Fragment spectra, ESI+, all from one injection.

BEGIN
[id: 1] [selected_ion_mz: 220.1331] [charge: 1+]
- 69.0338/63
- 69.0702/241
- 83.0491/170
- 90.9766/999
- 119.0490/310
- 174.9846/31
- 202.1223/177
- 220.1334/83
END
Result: Likely formula C13H17NO2 ([M+H]+, ion C13H18NO2+). Much of the strong signal is not assigned to this ion. Eluted at 228 s.

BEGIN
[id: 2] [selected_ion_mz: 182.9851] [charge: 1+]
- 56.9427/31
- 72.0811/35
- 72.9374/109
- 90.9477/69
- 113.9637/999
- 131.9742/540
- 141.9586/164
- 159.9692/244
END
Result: Reads as inorganic or metal-containing ion. Estimated probability 0.80. Eluted at 228 s.

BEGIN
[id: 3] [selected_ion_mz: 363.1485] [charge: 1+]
- 85.0648/46 = C5H9O+
- 90.9766/40
- 96.0444/87 = C5H6NO+
- 108.0443/43 = C6H6NO+
- 119.0727/32
- 120.0808/759 = C8H10N+
- 121.0840/37
- 122.0598/46 = C7H8NO+
- 122.0709/30
- 124.0391/62 = C6H6NO2+
- 124.0869/427 = C6H10N3+
- 133.0646/70 = C9H9O+
- 134.0599/66 = C8H8NO+
- 150.0549/28
- 176.1070/416 = C11H14NO+ loss of C6H9N3O2S
- 177.1145/80
- 178.1227/176 = C11H16NO+ loss of C6H7N3O2S
- 182.0274/58 = C8H8NO2S+ loss of C9H15N3O
- 192.1018/693 = C11H14NO2+ loss of C6H9N3OS
- 193.1053/54
- 204.0438/591
- 239.1286/43 = C14H15N4+ loss of C3H8O3S
- 240.0688/276 = C11H14NO3S+ loss of C6H9N3
- 241.1446/114 = C14H17N4+ loss of C3H6O3S
- 305.1060/254 = C14H17N4O2S+ loss of C3H6O
- 363.1483/999 = C17H23N4O3S+ precursor
END
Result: Likely formula C17H22N4O3S ([M+H]+, ion C17H23N4O3S+). Class: Benzene and substituted derivatives. Estimated probability 0.71. Eluted at 229 s.
Structure candidates for C17H22N4O3S [M+H]+, most likely first: CC(=O)CC(C)Nc1ccc(S(=O)(=O)Nc2nc(C)cc(C)n2)cc1 (in silico): 8%; CCC(=O)C(C)Nc1ccc(S(=O)(=O)Nc2nc(C)cc(C)n2)cc1 (in silico): 3%; other: 89%

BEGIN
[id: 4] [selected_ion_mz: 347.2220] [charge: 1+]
- 80.9479/223
- 95.0496/39 = C6H7O+
- 95.0853/51 = C7H11+
- 97.0649/82 = C6H9O+
- 105.0706/43 = C8H9+
- 107.0862/44 = C8H11+
- 121.1019/45 = C9H13+
- 133.1002/47
- 137.0959/51 = C9H13O+
- 173.0956/192 = C12H13O+ loss of C9H18O3
- 199.9316/52
- 347.2221/999 = C21H31O4+ precursor
END
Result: Tentative composition C21H31O4+. Estimated probability 0.83. Eluted at 229 s.
Structure candidates for C21H30O4 [M+H]+, most likely first: UNII-5TTW07O3PA, CC12CCC(=O)C=C1CCC1C2C(=O)CC2(C)C(C(O)CO)CCC12: 38%; CC(O)C1(O)CCC2C3CCC4=CC(=O)CCC4(C)C3C(=O)CC21C: 4%; other: 58%

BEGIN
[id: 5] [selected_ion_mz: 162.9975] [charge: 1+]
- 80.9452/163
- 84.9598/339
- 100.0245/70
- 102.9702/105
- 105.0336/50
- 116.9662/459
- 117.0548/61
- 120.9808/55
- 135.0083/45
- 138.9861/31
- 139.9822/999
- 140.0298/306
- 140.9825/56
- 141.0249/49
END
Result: Reads as inorganic or metal-containing ion. This scan alone may not settle the call. Estimated probability 0.76. Eluted at 229 s.

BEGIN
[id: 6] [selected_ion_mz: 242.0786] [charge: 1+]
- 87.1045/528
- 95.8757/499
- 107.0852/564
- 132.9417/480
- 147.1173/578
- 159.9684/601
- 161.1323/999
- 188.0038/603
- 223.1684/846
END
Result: Tentative composition C12H13NNaO3+. This ion alone may not settle the call. Eluted at 230 s.

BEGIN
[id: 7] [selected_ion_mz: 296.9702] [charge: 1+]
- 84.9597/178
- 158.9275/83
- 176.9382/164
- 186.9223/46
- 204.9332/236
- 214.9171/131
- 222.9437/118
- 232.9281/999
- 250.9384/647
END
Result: Reads as inorganic or metal-containing ion. Estimated probability 0.80. Eluted at 230 s.

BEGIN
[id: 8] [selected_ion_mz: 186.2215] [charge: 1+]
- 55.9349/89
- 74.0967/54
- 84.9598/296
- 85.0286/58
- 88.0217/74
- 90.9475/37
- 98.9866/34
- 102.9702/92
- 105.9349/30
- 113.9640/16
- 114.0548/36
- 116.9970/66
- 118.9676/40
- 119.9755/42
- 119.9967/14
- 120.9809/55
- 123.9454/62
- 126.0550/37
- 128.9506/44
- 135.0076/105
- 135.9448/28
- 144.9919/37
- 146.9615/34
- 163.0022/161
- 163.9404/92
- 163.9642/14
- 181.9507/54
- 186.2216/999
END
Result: Tentative composition C12H28N+. This spectrum alone may not be enough to confirm it. Eluted at 231 s.
